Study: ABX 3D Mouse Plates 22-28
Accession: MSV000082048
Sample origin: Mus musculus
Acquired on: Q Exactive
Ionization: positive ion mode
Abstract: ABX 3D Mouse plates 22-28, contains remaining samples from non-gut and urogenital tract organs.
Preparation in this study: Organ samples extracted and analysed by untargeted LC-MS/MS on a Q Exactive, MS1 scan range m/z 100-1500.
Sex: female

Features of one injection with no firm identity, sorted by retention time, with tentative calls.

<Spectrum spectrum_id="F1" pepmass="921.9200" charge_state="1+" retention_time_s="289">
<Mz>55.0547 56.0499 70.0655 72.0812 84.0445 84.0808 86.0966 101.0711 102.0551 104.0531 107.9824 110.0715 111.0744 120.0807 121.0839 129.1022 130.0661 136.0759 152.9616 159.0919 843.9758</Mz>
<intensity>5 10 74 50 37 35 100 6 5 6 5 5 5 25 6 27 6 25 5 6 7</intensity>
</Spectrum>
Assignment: By mass alone: 159.0919 C10H11N2+, 136.0759 C8H10NO+, 129.1022 C6H13N2O+, 120.0807 C8H10N+, 101.0711 C4H9N2O+, 86.0966 C5H12N+, 84.0808 C5H10N+, 84.0445 C4H6NO+, 72.0812 C4H10N+, 70.0655 C4H8N+, 56.0499 C3H6N+, 55.0547 C4H7+.

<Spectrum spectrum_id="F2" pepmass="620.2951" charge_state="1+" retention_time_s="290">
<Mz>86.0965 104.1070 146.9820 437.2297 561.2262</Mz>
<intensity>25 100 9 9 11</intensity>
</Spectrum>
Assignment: By mass alone: 104.1070 C5H14NO+, 86.0965 C5H12N+.

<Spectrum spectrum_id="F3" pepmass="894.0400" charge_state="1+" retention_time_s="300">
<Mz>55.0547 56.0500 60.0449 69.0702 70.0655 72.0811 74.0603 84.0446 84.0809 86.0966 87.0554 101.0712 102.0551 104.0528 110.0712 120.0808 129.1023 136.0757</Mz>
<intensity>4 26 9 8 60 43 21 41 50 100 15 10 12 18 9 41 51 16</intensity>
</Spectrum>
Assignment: By mass alone: 136.0757 C8H10NO+, 129.1023 C6H13N2O+, 120.0808 C8H10N+, 110.0712 C5H8N3+, 102.0551 C4H8NO2+, 101.0712 C4H9N2O+, 87.0554 C3H7N2O+, 86.0966 C5H12N+, 84.0809 C5H10N+, 84.0446 C4H6NO+, 74.0603 C3H8NO+, 72.0811 C4H10N+, 70.0655 C4H8N+, 69.0702 C5H9+, 60.0449 C2H6NO+, 56.0500 C3H6N+.

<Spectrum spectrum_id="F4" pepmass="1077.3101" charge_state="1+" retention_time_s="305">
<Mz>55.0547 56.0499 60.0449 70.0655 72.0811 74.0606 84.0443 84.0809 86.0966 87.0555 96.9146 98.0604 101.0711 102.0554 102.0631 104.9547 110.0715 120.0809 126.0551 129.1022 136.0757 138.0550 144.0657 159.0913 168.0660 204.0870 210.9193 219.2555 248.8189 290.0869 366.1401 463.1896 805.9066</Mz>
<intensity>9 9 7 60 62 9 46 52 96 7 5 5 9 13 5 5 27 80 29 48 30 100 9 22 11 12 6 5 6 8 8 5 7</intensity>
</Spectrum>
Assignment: By mass alone: 168.0660 C8H10NO3+, 159.0913 C10H11N2+, 144.0657 C6H10NO3+, 138.0550 C7H8NO2+, 136.0757 C8H10NO+, 129.1022 C6H13N2O+, 126.0551 C6H8NO2+, 120.0809 C8H10N+, 110.0715 C5H8N3+, 102.0554 C4H8NO2+, 101.0711 C4H9N2O+, 98.0604 C5H8NO+, 87.0555 C3H7N2O+, 86.0966 C5H12N+, 84.0809 C5H10N+, 84.0443 C4H6NO+, 74.0606 C3H8NO+, 72.0811 C4H10N+, 70.0655 C4H8N+, 60.0449 C2H6NO+, 56.0499 C3H6N+, 55.0547 C4H7+.

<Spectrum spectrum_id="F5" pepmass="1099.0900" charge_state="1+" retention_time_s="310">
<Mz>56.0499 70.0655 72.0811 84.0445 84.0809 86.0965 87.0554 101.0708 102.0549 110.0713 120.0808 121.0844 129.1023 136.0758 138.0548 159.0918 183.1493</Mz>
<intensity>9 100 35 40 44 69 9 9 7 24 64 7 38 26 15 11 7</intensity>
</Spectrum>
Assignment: By mass alone: 159.0918 C10H11N2+, 136.0758 C8H10NO+, 129.1023 C6H13N2O+, 120.0808 C8H10N+, 110.0713 C5H8N3+, 102.0549 C4H8NO2+, 101.0708 C4H9N2O+, 87.0554 C3H7N2O+, 86.0965 C5H12N+, 84.0809 C5H10N+, 84.0445 C4H6NO+, 72.0811 C4H10N+, 70.0655 C4H8N+, 56.0499 C3H6N+.

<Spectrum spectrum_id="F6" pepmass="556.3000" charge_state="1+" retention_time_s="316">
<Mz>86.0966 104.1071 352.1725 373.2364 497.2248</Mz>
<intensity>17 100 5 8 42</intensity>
<ann>"C5H12N+" "C5H14NO+" "" "" ""</ann>
</Spectrum>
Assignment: Ion C26H48NNaO8P+, likely [M+Na]+ of C26H48NO8P; structure open.
Possible structures for C26H48NO8P [M+Na]+ (probability): CCCCCc1oc(CCCCCCC(=O)OCC(O)COP(=O)([O-])OCC[N+](C)(C)C)c(C)c1C (in silico) (0.12); CCCCCc1oc(CCCCCCC(=O)OC(CO)COP(=O)([O-])OCC[N+](C)(C)C)c(C)c1C (in silico) (0.05); not listed (0.83)

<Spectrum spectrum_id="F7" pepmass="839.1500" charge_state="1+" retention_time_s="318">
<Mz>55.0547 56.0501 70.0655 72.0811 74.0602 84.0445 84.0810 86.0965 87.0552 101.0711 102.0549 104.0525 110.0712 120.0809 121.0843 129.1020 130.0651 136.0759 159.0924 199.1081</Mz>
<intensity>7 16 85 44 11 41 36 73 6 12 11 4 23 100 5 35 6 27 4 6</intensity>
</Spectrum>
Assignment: By mass alone: 136.0759 C8H10NO+, 130.0651 C9H8N+, 120.0809 C8H10N+, 110.0712 C5H8N3+, 102.0549 C4H8NO2+, 101.0711 C4H9N2O+, 87.0552 C3H7N2O+, 86.0965 C5H12N+, 84.0810 C5H10N+, 84.0445 C4H6NO+, 74.0602 C3H8NO+, 72.0811 C4H10N+, 70.0655 C4H8N+, 56.0501 C3H6N+, 55.0547 C4H7+.

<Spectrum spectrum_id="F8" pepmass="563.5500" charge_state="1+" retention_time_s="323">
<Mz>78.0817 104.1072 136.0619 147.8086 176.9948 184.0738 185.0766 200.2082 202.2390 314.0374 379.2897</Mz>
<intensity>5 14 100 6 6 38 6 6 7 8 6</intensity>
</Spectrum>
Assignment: By mass alone: 136.0619 C5H6N5+, 104.1072 C5H14NO+.

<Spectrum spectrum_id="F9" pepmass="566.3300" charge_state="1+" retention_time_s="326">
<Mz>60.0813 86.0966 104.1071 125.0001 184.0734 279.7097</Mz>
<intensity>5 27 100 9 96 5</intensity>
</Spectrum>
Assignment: By mass alone: 104.1071 C5H14NO+, 86.0966 C5H12N+. Ranked ion formulas (unconfirmed): C28H49NNaO9+, score 0.33.

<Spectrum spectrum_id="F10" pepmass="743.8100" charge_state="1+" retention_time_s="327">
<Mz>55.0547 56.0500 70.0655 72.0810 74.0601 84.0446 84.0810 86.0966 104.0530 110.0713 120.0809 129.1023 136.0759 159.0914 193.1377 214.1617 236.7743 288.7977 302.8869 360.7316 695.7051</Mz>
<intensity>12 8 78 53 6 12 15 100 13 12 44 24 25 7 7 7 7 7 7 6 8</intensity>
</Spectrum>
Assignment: By mass alone: 159.0914 C10H11N2+, 136.0759 C8H10NO+, 129.1023 C6H13N2O+, 120.0809 C8H10N+, 110.0713 C5H8N3+, 86.0966 C5H12N+, 84.0810 C5H10N+, 84.0446 C4H6NO+, 74.0601 C3H8NO+, 72.0810 C4H10N+, 70.0655 C4H8N+, 56.0500 C3H6N+, 55.0547 C4H7+. Ranked ion formulas (unconfirmed): C51H103N2+, score 0.25.

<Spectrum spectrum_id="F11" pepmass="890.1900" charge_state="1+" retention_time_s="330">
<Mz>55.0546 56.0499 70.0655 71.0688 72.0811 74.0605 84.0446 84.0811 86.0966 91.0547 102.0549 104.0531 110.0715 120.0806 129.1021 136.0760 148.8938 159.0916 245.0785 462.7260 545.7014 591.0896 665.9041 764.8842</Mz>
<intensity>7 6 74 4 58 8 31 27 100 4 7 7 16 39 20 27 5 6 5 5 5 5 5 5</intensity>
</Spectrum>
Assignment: By mass alone: 159.0916 C10H11N2+, 136.0760 C8H10NO+, 120.0806 C8H10N+, 110.0715 C5H8N3+, 102.0549 C4H8NO2+, 86.0966 C5H12N+, 84.0811 C5H10N+, 84.0446 C4H6NO+, 74.0605 C3H8NO+, 72.0811 C4H10N+, 70.0655 C4H8N+, 56.0499 C3H6N+, 55.0546 C4H7+.

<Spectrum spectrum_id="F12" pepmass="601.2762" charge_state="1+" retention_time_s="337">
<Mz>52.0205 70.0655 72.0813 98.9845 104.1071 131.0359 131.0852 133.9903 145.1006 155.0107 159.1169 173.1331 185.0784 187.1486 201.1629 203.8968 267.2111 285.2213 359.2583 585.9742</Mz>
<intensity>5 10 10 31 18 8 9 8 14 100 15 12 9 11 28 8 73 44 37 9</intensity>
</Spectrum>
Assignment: By mass alone: 173.1331 C13H17+, 159.1169 C12H15+, 131.0852 C10H11+, 104.1071 C5H14NO+, 72.0813 C4H10N+, 70.0655 C4H8N+.

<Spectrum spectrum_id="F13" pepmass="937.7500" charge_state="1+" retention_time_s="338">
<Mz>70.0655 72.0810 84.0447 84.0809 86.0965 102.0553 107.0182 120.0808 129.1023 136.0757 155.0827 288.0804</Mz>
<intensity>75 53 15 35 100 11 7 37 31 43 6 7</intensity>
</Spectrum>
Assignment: By mass alone: 136.0757 C8H10NO+, 129.1023 C6H13N2O+, 120.0808 C8H10N+, 102.0553 C4H8NO2+, 86.0965 C5H12N+, 84.0809 C5H10N+, 84.0447 C4H6NO+, 72.0810 C4H10N+, 70.0655 C4H8N+.

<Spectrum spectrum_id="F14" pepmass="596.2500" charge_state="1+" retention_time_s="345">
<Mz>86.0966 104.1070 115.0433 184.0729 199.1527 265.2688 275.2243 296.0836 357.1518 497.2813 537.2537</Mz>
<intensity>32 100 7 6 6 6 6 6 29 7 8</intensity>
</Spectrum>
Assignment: By mass alone: 104.1070 C5H14NO+, 86.0966 C5H12N+.

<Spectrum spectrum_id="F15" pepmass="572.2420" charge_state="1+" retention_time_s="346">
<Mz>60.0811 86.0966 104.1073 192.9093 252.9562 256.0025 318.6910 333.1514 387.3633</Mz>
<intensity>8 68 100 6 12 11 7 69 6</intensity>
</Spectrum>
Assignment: By mass alone: 104.1073 C5H14NO+, 86.0966 C5H12N+, 60.0811 C3H10N+.

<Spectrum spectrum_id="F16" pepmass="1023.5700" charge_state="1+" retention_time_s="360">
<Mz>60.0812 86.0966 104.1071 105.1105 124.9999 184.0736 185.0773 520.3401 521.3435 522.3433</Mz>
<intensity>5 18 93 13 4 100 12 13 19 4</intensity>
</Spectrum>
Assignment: By mass alone: 104.1071 C5H14NO+, 86.0966 C5H12N+, 60.0812 C3H10N+.
